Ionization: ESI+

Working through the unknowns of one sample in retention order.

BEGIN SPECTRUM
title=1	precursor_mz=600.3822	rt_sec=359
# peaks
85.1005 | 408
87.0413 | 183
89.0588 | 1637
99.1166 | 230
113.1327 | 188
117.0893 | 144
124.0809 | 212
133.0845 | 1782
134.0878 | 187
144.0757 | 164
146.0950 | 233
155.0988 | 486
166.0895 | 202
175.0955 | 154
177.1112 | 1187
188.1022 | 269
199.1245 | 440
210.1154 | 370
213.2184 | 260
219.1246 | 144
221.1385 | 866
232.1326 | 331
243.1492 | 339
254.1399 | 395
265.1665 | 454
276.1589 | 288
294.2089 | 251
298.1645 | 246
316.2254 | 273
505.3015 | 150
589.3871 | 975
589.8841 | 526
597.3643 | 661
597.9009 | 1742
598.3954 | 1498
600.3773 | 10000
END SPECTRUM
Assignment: Low-mass fragments fit 146.0950 C10H12N+, 144.0757 C5H10N3O2+, 99.1166 C7H15+, 89.0588 C4H9O2+, 85.1005 C6H13+.

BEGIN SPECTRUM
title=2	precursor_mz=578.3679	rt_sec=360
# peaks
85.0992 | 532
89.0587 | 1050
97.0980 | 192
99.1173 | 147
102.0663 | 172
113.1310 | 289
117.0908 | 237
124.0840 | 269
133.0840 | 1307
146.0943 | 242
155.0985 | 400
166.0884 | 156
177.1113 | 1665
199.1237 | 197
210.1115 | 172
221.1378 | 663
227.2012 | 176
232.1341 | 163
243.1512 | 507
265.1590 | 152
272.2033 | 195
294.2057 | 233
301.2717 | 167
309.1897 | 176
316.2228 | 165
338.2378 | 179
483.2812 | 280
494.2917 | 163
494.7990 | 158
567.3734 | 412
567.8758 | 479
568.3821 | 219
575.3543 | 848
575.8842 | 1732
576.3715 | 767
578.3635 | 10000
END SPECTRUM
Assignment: Low-mass fragments fit 117.0908 C6H13O2+, 89.0587 C4H9O2+.

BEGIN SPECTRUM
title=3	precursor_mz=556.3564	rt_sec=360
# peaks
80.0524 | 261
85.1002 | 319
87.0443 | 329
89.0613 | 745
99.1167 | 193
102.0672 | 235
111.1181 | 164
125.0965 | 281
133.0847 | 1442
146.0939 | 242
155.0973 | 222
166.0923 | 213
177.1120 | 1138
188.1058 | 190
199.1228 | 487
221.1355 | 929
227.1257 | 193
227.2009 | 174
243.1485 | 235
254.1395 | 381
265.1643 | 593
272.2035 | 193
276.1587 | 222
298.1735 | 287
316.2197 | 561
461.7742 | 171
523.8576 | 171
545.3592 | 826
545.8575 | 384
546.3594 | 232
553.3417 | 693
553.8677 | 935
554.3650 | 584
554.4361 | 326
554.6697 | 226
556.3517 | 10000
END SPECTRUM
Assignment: Low-mass fragments fit 99.1167 C7H15+, 87.0443 C4H7O2+, 85.1002 C6H13+.
